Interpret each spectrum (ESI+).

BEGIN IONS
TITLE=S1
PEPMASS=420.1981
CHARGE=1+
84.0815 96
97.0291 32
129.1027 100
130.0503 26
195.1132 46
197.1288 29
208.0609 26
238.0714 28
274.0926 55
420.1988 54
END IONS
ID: Fragment formulas: 274.0926 C11H16NO7+, 195.1132 C10H15N2O2+, 129.1027 C6H13N2O+, 84.0815 C5H10N+. Ion formula probably C17H30N3O9+. Class: Carboxylic acids and derivatives. tR 82 s.

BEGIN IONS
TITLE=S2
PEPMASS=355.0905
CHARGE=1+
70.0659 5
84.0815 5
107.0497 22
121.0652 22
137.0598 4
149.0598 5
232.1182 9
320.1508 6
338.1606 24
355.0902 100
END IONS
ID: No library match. Formula: undetermined. By mass alone: 121.0652 C8H9O+, 107.0497 C7H7O+, 84.0815 C5H10N+, 70.0659 C4H8N+. tR 89 s.

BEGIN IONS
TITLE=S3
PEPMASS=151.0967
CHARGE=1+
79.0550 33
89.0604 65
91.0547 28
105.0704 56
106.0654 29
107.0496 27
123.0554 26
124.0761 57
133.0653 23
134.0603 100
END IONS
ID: Composition C6H15O4+; not identified further. Another ion of the same compound would help confirm this. Much of the strong signal is not assigned to this ion. tR 85 s.

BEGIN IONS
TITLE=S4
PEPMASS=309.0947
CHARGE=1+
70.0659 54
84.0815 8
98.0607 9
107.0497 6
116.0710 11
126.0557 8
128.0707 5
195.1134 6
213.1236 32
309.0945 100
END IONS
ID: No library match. Formula: undetermined. By mass alone: 126.0557 C6H8NO2+, 116.0710 C5H10NO2+, 98.0607 C5H8NO+, 84.0815 C5H10N+, 70.0659 C4H8N+. tR 94 s.

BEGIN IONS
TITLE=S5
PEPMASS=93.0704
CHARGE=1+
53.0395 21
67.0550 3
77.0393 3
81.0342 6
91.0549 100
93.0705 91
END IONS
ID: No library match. Formula: undetermined. By mass alone: 91.0549 C7H7+. tR 81 s.

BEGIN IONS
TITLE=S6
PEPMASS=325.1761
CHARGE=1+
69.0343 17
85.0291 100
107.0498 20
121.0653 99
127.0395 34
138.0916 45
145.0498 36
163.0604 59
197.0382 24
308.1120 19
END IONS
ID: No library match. Tentative formulas, best first: C16H25N2O5+ 0.44. By mass alone: 138.0916 C8H12NO+, 127.0395 C6H7O3+, 121.0653 C8H9O+, 107.0498 C7H7O+, 85.0291 C4H5O2+. tR 80 s.

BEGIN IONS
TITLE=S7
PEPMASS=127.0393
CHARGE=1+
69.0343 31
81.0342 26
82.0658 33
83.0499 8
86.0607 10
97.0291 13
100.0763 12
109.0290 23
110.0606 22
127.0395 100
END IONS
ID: Composition C6H7O3+; not identified further. May be an in-source fragment. tR 87 s.

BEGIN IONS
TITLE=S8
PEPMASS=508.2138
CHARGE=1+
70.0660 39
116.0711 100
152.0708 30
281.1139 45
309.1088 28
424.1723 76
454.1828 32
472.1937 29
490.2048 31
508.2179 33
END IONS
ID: C20H34N3O12+; most likely C20H33N3O12 as [M+H]+. No structure assigned. tR 90 s.
Chance of each structure for C20H33N3O12 [M+H]+: CC(O)C(NCC(=O)C(O)C(O)C(O)CO)C(=O)NC(CCC(=O)O)C(=O)N1CCCC1C(=O)O (in silico): 5% | CC(O)C(NC(=O)C(CCC(=O)O)NCC(=O)C(O)C(O)C(O)CO)C(=O)N1CCCC1C(=O)O (in silico): 5% | something else: 90%

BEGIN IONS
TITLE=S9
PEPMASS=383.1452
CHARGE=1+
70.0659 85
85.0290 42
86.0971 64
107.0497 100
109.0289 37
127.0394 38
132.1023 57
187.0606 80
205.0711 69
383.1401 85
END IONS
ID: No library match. Tentative formulas, best first: C17H23N2O8+ 0.86. If right, neutral C17H22N2O8, [M+H]+. By mass alone: 132.1023 C6H14NO2+, 107.0497 C7H7O+, 86.0971 C5H12N+, 85.0290 C4H5O2+, 70.0659 C4H8N+. tR 90 s.

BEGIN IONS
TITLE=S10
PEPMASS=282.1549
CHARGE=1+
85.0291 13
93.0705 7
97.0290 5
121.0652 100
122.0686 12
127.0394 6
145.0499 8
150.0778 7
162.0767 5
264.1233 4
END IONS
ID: C11H24NO7+; most likely C11H20O7 as [M+NH4]+. No structure assigned. tR 85 s.
Chance of each structure for C11H20O7 [M+NH4]+: CC(C)CC(=O)OC1OC(CO)C(O)C(O)C1O: 6% | CC(=CCOC1OC(CO)C(O)C(O)C1O)CO: 6% | something else: 88%

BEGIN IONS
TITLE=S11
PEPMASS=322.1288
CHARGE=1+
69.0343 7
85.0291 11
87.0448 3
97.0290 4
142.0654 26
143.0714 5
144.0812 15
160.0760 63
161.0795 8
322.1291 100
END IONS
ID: C16H20NO6+; most likely C16H19NO6 as [M+H]+. No structure assigned. tR 97 s.

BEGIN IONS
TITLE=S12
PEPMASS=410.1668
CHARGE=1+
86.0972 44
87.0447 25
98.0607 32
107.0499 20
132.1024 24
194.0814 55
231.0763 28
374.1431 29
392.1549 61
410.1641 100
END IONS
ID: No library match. Formula: undetermined. By mass alone: 132.1024 C6H14NO2+, 107.0499 C7H7O+, 98.0607 C5H8NO+, 87.0447 C4H7O2+, 86.0972 C5H12N+. tR 84 s.

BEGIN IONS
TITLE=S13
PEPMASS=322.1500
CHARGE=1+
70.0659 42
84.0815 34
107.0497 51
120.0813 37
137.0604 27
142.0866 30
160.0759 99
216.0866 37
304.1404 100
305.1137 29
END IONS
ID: Peaks explained: 304.1404 C13H22NO7+, 160.0759 C10H10NO+. C13H24NO8+; most likely C13H23NO8 as [M+H]+. No structure assigned. tR 83 s.

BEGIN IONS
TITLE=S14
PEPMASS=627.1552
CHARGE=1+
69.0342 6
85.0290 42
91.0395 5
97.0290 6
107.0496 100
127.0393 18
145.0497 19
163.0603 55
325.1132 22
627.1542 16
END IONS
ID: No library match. Formula: undetermined. By mass alone: 127.0393 C6H7O3+, 107.0496 C7H7O+, 97.0290 C5H5O2+, 85.0290 C4H5O2+, 69.0342 C4H5O+. tR 87 s.

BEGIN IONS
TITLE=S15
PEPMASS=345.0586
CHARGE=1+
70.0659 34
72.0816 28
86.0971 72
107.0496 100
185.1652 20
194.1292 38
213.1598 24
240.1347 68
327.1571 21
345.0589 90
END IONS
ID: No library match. Formula: undetermined. By mass alone: 107.0496 C7H7O+, 86.0971 C5H12N+. tR 95 s.

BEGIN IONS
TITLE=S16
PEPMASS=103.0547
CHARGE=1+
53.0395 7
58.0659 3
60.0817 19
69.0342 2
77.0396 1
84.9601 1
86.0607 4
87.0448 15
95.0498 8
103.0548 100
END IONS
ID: Ion formula probably C8H7+. Another ion of the same compound would help confirm this. tR 80 s.

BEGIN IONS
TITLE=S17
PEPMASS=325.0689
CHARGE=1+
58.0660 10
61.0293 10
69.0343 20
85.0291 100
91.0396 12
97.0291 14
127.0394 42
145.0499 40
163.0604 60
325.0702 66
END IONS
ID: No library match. Formula: undetermined. By mass alone: 145.0499 C6H9O4+, 127.0394 C6H7O3+, 97.0291 C5H5O2+, 91.0396 C3H7O3+, 85.0291 C4H5O2+. tR 92 s.

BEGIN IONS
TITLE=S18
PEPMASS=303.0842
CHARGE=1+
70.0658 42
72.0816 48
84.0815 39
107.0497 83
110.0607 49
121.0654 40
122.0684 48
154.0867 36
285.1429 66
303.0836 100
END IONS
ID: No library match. Formula: undetermined. By mass alone: 121.0654 C8H9O+, 110.0607 C6H8NO+, 107.0497 C7H7O+, 84.0815 C5H10N+, 70.0658 C4H8N+. tR 86 s.

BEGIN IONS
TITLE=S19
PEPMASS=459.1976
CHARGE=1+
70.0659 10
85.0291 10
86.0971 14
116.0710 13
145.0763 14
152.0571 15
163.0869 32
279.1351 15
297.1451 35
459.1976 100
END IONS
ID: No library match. Formula: undetermined. Neutral losses: C6H10O5 to 297.1451, C6H12O6 to 279.1351. By mass alone: 163.0869 C9H11N2O+, 145.0763 C9H9N2+, 116.0710 C5H10NO2+, 86.0971 C5H12N+, 85.0291 C4H5O2+. tR 96 s.

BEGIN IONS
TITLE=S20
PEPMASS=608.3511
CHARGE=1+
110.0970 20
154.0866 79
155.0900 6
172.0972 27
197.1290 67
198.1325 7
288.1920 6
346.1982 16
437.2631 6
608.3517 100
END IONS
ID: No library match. Formula: undetermined. By mass alone: 172.0972 C8H14NO3+, 154.0866 C8H12NO2+, 110.0970 C7H12N+. tR 94 s.

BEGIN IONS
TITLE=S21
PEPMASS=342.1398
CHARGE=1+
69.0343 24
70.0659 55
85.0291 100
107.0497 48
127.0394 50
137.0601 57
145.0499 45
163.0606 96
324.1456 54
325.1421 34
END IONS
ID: Ion formula probably C12H24NO10+. tR 83 s.

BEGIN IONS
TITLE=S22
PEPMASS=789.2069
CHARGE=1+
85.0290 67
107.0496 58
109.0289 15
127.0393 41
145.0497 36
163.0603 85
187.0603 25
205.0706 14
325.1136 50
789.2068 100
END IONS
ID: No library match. Formula: undetermined. By mass alone: 127.0393 C6H7O3+, 109.0289 C6H5O2+, 107.0496 C7H7O+, 85.0290 C4H5O2+. tR 95 s.

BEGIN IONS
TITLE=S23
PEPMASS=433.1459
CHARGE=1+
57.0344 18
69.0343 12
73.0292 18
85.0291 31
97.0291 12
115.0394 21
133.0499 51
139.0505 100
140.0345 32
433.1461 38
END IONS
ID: Ion formula probably C17H25N2O11+. tR 91 s.

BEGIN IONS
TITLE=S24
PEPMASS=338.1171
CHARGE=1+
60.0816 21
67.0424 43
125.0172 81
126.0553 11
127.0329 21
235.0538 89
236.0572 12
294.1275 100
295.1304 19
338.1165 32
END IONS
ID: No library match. Formula: undetermined. Neutral losses: CO2 to 294.1275. By mass alone: 126.0553 C6H8NO2+. tR 88 s.

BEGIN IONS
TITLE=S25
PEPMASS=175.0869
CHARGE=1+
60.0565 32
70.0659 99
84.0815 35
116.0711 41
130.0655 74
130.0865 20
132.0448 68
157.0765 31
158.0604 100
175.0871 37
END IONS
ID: Ion formula probably C10H11N2O+. tR 91 s.

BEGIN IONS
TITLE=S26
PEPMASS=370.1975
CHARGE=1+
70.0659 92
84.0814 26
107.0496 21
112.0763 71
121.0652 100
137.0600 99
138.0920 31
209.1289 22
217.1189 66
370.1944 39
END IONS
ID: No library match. Formula: undetermined. By mass alone: 138.0920 C8H12NO+, 121.0652 C8H9O+, 112.0763 C6H10NO+, 107.0496 C7H7O+, 84.0814 C5H10N+. tR 79 s.

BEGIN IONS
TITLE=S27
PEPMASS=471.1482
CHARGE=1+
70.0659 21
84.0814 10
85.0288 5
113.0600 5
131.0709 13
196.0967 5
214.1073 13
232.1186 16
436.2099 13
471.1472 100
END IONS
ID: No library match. Formula: undetermined. By mass alone: 131.0709 C6H11O3+, 113.0600 C6H9O2+, 85.0288 C4H5O2+, 84.0814 C5H10N+. tR 95 s.

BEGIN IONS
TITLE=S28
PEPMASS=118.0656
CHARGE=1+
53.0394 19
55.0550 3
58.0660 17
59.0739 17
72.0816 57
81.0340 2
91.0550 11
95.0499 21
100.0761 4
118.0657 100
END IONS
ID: Ion formula probably C8H8N+. tR 80 s.

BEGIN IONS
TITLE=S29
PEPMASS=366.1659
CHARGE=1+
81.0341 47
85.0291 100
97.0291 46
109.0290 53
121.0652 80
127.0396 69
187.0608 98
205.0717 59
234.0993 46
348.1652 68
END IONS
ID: Ion formula probably C17H24N3O6+. This scan alone may not settle the call. tR 82 s.

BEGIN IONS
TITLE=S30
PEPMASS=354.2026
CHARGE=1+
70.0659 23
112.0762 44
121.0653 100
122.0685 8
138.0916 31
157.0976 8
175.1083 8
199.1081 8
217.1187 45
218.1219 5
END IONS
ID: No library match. Tentative formulas, best first: C17H28N3O5+ 0.84. If right, neutral C17H27N3O5, [M+H]+. If C17H28N3O5+: main product ions: 217.1187 C9H17N2O4+, 121.0653 C8H9O+, 112.0762 C6H10NO+. tR 80 s.

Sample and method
Organism: Cyrtopodium glutiniferum
Mass spectrometer: Q Exactive Plus
Preparation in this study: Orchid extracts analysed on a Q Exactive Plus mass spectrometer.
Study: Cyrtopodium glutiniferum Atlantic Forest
